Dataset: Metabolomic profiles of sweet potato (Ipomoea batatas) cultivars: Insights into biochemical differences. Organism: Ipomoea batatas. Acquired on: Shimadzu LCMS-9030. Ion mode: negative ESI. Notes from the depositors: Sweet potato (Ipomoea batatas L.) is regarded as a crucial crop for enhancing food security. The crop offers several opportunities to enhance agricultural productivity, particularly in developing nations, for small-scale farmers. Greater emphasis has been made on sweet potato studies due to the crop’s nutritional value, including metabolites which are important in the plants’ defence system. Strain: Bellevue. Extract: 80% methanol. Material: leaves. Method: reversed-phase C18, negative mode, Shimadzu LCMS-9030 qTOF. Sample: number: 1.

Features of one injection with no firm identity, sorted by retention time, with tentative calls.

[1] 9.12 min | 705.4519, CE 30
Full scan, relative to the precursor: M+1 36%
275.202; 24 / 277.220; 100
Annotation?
Best ion formula, uncertain: C40H66O8P-. This scan alone may not settle the call.

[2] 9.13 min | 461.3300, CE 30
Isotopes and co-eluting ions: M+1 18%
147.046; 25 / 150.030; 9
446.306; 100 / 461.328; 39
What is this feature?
Composition C28H45O5-; not identified further. This scan alone may not settle the call.

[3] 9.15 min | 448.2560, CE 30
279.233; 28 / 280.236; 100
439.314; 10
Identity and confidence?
Composition C22H40O7P-; not identified further. The selected precursor is its M+1 isotope peak.

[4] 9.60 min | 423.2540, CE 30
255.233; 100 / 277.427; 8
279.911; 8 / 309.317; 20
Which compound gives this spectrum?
Likely formula C20H41O7P ([M-H]-, ion C20H40O7P-). This scan alone may not settle the call.
Fragment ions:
  255.233: C16H31O2- loss of C4H9O5P
Structure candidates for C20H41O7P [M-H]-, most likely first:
  CCCCCCCCCCCCCCCC(=O)OCC(O)COP(=O)(O)OC (0.39)
  CCCCCCCCCCCCCCCC(=O)OC(CO)COP(=O)(O)OC (in silico) (0.03)
  (2-methoxy-3-phosphonooxypropyl) hexadecanoate, CCCCCCCCCCCCCCCC(=O)OCC(COP(=O)(O)O)OC (0.03)
  none of these (0.55)

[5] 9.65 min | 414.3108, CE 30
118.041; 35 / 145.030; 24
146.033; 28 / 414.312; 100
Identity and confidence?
Composition C27H41O3-; not identified further. The selected precursor is its M+1 isotope peak.

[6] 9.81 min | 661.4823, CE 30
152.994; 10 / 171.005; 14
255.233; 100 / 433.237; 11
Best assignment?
Likely formula C36H71O8P ([M-H]-, ion C36H70O8P-). The spectrum may be mixed.
Fragment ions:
  433.237: C21H38O7P-
  255.233: C16H31O2-

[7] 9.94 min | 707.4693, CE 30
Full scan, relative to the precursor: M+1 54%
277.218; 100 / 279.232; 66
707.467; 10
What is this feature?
Likely formula C40H69O8P ([M-H]-, ion C40H68O8P-).
Fragment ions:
  707.467: precursor
  279.232: C18H31O2-
  277.218: C18H29O2-
Structure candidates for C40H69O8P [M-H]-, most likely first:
  CCCCCC=CCC=CCC=CCCCCC(=O)OCC(COP(=O)(O)OC)OC(=O)CCCCCCCC=CCC=CCCCCC (in silico) (0.16)
  none of these (0.84)

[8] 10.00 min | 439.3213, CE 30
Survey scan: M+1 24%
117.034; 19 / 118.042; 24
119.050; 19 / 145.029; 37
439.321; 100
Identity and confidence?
Likely formula C29H44O3 ([M-H]-, ion C29H43O3-). This scan alone may not settle the call.
Fragment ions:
  439.321: precursor
  145.029: C9H5O2-
  119.050: C8H7O-
  118.042: C8H6O-•
  117.034: C8H5O-

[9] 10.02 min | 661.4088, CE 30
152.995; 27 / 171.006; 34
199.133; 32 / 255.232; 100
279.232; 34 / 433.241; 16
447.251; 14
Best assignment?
Likely formula C34H63O10P ([M-H]-, ion C34H62O10P-). The spectrum may be mixed.
Fragment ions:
  447.251: C22H40O7P-
  279.232: C18H31O2-
  255.232: C16H31O2-
  199.133: C11H19O3-
  171.006: C3H8O6P-
  152.995: C3H6O5P-

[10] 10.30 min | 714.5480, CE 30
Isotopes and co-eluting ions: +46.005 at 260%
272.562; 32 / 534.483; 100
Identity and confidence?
Best ion formula, uncertain: C40H74NO9-. The selected precursor is its M+2 isotope peak.

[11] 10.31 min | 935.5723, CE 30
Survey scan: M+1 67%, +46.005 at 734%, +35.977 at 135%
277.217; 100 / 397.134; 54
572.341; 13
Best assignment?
Best ion formula, uncertain: C60H71N8O2-.
Fragment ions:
  572.341: C39H44N2O2-•
  397.134: C28H17N2O-
  277.217: C18H29O2-

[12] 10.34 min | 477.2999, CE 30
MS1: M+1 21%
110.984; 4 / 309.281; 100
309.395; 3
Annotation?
Best ion formula, uncertain: C29H42NaO4-. This ion alone may not settle the call.
Fragment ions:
  309.281: C20H37O2- loss of C9H5NaO2

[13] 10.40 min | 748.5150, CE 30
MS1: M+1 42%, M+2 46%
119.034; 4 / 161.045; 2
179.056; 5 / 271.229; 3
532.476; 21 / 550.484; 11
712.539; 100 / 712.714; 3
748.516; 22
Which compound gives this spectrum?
Composition C40H75ClNO9-; not identified further.

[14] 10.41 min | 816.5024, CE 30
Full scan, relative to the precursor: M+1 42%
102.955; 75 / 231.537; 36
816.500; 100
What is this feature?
Best ion formula, uncertain: C41H76ClNNaO11-. This ion alone may not settle the call.

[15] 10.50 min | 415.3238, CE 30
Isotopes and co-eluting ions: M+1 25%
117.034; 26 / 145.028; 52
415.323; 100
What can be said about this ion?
Best ion formula, uncertain: C27H43O3-. This scan alone may not settle the call.

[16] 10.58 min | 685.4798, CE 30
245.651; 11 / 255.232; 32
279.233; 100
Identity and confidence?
Likely formula C38H71O8P ([M-H]-, ion C38H70O8P-).
Fragment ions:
  279.233: C18H31O2-
  255.232: C16H31O2-
Structure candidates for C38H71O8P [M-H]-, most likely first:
  CCCCCC=CCC=CCCCCCCCC(=O)OC(COC(=O)CCCCCCCCCCCCCCC)COP(=O)(O)OC (0.30)
  CCCCCC=CCC=CCCCCCCCC(=O)OCC(COP(=O)(O)OC)OC(=O)CCCCCCCCCCCCCCC (in silico) (0.04)
  none of these (0.66)

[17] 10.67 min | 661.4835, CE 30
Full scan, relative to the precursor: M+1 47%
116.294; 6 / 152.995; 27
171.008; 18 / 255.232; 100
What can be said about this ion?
Likely formula C36H71O8P ([M-H]-, ion C36H70O8P-).
Fragment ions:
  255.232: C16H31O2-
  152.995: C3H6O5P-

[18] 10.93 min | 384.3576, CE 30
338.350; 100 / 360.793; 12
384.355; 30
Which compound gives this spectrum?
Composition C24H47O3-; not identified further. The selected precursor is its M+1 isotope peak.

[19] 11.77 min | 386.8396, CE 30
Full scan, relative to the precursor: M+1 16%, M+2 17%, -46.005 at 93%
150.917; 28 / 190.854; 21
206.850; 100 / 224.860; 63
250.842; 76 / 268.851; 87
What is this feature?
Likely inorganic or metal-containing ion.

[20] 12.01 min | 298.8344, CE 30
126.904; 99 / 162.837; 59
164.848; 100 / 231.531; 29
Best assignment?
Likely inorganic or metal-containing ion.
